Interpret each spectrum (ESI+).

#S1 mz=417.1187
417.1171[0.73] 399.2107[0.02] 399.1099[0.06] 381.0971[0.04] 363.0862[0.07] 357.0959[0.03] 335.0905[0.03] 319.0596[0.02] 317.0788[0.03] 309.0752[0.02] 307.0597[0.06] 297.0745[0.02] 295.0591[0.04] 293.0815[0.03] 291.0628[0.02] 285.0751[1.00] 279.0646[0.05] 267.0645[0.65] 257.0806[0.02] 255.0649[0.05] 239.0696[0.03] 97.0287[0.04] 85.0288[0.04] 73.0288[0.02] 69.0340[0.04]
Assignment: Ion C21H21O9+, likely [M+H]+ of C21H20O9; structure open. (p = 0.79). RT 116 s.

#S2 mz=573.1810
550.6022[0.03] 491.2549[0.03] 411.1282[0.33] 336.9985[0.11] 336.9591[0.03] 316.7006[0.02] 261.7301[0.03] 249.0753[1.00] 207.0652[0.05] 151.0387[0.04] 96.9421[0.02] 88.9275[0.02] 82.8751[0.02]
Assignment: Ion C25H33O15+, likely [M+H]+ of C25H32O15; structure open. (p = 0.85). RT 171 s.
Structure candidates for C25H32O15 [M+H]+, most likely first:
  COc1cc(-c2c(C)cc(OC3OC(CO)C(O)C(O)C3O)cc2OC2OC(CO)C(O)C(O)C2O)oc(=O)c1: 13%
  other: 87%

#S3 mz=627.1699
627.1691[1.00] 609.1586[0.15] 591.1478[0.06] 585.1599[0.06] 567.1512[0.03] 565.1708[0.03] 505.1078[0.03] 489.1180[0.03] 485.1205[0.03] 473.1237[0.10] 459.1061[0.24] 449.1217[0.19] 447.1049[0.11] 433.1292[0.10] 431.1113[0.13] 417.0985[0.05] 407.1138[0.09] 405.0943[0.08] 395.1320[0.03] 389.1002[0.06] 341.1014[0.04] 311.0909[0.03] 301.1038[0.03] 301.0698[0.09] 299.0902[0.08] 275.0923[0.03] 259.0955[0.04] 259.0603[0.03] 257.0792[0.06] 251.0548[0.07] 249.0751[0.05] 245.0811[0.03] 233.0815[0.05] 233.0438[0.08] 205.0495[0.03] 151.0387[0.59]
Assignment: Tentative formulas, best first: C29H32NaO14+, score 0.19. Mass differences fit H2O to 609.1586, 2 H2O to 591.1478, C2H2O to 585.1599, C6H12O6 to 447.1049. RT 263 s.

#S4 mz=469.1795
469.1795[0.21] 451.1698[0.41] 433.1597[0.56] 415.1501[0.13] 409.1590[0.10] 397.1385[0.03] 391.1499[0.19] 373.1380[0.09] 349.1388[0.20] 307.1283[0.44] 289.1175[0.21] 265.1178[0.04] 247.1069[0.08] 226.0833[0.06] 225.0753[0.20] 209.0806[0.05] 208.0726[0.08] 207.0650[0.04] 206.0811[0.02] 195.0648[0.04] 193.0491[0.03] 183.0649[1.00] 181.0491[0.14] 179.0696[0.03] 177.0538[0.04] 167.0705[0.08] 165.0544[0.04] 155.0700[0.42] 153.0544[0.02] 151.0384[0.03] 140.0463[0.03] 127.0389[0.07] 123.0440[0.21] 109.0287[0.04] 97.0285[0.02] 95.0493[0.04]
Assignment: Tentative formulas, best first: C25H29N2O5S+, score 0.43; C21H29N2O10+, score 0.20; C19H30N2NaO10+, score 0.09. Mass differences fit H2O to 451.1698, 2 H2O to 433.1597, C6H10O5 to 307.1283, C6H12O6 to 289.1175. RT 225 s.

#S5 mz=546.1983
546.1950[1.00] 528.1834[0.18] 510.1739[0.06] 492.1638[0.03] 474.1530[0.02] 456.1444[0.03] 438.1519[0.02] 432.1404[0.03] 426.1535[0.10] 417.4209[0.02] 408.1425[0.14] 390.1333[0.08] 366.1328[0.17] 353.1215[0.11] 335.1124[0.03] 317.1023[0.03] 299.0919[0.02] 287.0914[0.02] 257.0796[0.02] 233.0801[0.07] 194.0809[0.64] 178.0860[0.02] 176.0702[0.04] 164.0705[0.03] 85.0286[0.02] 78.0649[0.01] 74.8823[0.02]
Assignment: Ion C27H32NO11+, likely [M+H]+ of C27H31NO11; structure open. This scan alone may not settle the call. (p = 0.75). RT 116 s.

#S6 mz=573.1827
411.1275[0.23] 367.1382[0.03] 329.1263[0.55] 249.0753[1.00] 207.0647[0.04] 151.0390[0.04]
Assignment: Ion C25H33O15+, likely [M+H]+ of C25H32O15; structure open. (p = 0.87). RT 220 s.
Structure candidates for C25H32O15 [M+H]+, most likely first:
  COc1cc(-c2c(C)cc(OC3OC(CO)C(O)C(O)C3O)cc2OC2OC(CO)C(O)C(O)C2O)oc(=O)c1: 13%
  other: 87%

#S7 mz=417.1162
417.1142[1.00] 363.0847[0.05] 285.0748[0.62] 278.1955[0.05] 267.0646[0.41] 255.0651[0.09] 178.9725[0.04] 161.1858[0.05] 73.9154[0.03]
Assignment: Tentative formulas, best first: C19H22NaO9+, score 0.24. Mass differences fit C5H8O4 to 285.0748, C6H10O5 to 255.0651. RT 147 s.

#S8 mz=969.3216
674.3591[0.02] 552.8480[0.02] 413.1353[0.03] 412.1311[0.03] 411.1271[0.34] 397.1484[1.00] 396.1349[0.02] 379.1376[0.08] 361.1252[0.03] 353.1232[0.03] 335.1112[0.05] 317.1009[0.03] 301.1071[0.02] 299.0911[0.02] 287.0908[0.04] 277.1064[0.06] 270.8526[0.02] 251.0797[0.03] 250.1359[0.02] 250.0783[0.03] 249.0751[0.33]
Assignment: Ion C44H57O24+, likely [2M+H]+ of C22H28O12; structure open. This ion alone may not settle the call. (p = 0.75). RT 211 s.

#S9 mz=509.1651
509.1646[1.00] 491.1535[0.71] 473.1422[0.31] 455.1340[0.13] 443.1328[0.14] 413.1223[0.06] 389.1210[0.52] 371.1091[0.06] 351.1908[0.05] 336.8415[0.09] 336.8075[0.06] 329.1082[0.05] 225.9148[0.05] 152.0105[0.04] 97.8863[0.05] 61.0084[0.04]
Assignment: Tentative formulas, best first: C23H24F3N4O6+, score 0.12. Mass differences fit H2O to 491.1535, 3 H2O to 455.1340. RT 221 s.

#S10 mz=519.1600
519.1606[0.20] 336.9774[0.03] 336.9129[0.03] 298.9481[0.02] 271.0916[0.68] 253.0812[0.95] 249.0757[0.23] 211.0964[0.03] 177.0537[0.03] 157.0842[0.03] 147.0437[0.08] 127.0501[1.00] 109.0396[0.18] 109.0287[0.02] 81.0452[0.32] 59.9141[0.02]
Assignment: Tentative formulas, best first: C18H28N6O10P+, score 0.18; C24H27N2O11+, score 0.13. Small ions: 127.0501 C5H7N2O2+, 109.0396 C5H5N2O+, 81.0452 C4H5N2+. RT 239 s.

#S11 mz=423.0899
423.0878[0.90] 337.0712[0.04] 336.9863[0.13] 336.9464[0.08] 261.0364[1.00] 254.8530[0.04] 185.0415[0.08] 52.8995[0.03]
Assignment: Ion formula probably C17H20NaO11+. (p = 0.51). RT 137 s.
Structure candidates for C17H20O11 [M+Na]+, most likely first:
  COc1c(O)c(OC)c2oc(=O)ccc2c1OC1OC(CO)C(O)C(O)C1O: 14%
  other: 86%

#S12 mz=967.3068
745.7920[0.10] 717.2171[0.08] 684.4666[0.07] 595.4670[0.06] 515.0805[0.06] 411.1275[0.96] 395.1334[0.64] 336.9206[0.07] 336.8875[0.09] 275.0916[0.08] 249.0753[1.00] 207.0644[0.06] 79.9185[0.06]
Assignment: Ion formula probably C42H56NaO24+. This ion alone may not settle the call. (p = 0.67). RT 213 s.

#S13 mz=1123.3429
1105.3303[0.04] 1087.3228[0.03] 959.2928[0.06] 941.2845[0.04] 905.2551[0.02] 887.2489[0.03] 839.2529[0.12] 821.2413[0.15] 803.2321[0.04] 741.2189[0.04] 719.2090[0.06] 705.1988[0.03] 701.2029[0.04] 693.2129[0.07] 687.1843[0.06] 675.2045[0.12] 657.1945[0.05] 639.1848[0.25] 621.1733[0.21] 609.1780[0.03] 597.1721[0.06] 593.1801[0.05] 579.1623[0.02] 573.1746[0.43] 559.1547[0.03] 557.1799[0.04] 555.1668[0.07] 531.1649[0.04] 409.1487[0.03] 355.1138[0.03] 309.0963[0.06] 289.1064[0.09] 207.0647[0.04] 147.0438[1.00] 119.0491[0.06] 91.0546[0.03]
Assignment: Ion formula probably C53H59N2O25+. This ion alone may not settle the call. (p = 0.77). RT 282 s.

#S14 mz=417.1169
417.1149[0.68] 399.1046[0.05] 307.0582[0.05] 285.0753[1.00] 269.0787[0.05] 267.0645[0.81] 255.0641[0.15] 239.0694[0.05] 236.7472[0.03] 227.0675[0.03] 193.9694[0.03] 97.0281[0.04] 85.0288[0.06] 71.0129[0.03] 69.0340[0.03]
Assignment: Tentative formulas, best first: C19H22NaO9+, score 0.09. Mass differences fit C5H8O4 to 285.0753, C6H10O5 to 255.0641. Small ions: 85.0288 C4H5O2+. RT 207 s.

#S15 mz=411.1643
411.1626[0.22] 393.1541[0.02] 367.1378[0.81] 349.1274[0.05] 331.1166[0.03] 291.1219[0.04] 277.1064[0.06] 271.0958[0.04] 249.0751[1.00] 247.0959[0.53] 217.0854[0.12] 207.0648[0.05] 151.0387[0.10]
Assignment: Ion formula probably C18H28NaO9+. This scan alone may not settle the call. RT 240 s.

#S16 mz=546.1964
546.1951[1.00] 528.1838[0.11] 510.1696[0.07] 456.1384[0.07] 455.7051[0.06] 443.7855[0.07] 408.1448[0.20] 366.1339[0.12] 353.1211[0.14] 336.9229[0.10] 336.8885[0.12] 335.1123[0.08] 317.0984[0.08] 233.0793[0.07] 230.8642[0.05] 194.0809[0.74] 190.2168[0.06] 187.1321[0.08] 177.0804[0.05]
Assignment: Ion C27H32NO11+, likely [M+H]+ of C27H31NO11; structure open. This scan alone may not settle the call. (p = 0.75). RT 198 s.

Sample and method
Organism: Aloe camperi
MS platform: Orbitrap Fusion
Setting: botanical garden, adult live plants
Material: stem
Dataset: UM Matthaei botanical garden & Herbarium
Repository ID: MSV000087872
